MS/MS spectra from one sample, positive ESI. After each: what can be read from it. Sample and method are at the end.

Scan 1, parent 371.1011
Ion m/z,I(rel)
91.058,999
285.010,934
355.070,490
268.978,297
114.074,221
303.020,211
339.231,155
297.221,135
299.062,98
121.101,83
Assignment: Not annotated. Retention time: 11.1 min.

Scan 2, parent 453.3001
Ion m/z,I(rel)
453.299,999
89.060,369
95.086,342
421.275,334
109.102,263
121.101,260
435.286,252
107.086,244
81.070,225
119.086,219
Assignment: Best ion formula, uncertain: C29H41O4+. Retention time: 11.2 min.
Peak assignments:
- 453.299: C29H41O4+ precursor
- 421.275: C28H37O3+
- 119.086: C9H11+
- 109.102: C8H13+
- 107.086: C8H11+
- 95.086: C7H11+
- 81.070: C6H9+

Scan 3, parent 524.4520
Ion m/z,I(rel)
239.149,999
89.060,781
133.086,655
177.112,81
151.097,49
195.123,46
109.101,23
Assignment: Likely formula C28H58O7 ([M+NH4]+, ion C28H62NO7+). Retention time: 11.2 min.
Peak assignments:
- 239.149: C10H23O6+
- 195.123: C8H19O5+
- 151.097: C6H15O4+
Ranked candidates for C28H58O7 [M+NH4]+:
- CCCCCCCCCCCCCCCCOCCOCCOCCOCCOCCOCCO (24%)
- CCCCCCCCCCCCCCCCC(O)COCCOCCOCCOCCOCCO (in silico) (3%)
- none of these (73%)

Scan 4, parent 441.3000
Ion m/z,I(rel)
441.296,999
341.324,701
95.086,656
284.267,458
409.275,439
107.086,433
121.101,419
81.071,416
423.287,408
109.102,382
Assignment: Neutral losses: CH4O to 409.275. By mass alone: 109.102 C8H13+, 107.086 C8H11+, 95.086 C7H11+. Retention time: 11.2 min.

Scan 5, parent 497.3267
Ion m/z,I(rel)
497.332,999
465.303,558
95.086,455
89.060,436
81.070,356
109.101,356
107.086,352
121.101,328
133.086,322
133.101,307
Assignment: By mass alone: 109.101 C8H13+, 107.086 C8H11+, 95.086 C7H11+, 89.060 C4H9O2+, 81.070 C6H9+. Retention time: 11.2 min.

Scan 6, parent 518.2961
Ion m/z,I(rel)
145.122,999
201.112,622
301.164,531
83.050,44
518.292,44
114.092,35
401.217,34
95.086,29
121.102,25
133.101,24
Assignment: Best ion formula, uncertain: C25H44NO10+. Retention time: 11.2 min.
Peak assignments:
- 518.292: C25H44NO10+ precursor
- 301.164: C15H25O6+
- 201.112: C10H17O4+
- 145.122: C8H17O2+
- 83.050: C5H7O+
Ranked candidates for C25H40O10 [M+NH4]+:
- CC(C)C1OC(=O)C(C(C)C)OC(=O)C(C(C)C)OC(=O)C(C(C)C)OC(=O)C(C(C)C)OC1=O (in silico) (16%)
- none of these (84%)

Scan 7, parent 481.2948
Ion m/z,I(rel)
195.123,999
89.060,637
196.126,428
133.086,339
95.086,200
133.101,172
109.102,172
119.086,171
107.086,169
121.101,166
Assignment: Best ion formula, uncertain: C30H41O5+. A better scan would help confirm this. Retention time: 11.2 min.
Peak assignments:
- 195.123: C8H19O5+
- 119.086: C9H11+
- 109.102: C8H13+
- 107.086: C8H11+
- 95.086: C7H11+

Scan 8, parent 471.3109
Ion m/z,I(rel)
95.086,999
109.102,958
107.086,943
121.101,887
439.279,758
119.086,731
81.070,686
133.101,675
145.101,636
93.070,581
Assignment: Best ion formula, uncertain: C29H43O5+. Another ion of the same compound would help confirm this. Retention time: 11.2 min.
Peak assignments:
- 119.086: C9H11+
- 109.102: C8H13+
- 107.086: C8H11+
- 95.086: C7H11+
- 93.070: C7H9+
- 81.070: C6H9+

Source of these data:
Source given for the study: environmental samples
Acquired on: Q Exactive
Study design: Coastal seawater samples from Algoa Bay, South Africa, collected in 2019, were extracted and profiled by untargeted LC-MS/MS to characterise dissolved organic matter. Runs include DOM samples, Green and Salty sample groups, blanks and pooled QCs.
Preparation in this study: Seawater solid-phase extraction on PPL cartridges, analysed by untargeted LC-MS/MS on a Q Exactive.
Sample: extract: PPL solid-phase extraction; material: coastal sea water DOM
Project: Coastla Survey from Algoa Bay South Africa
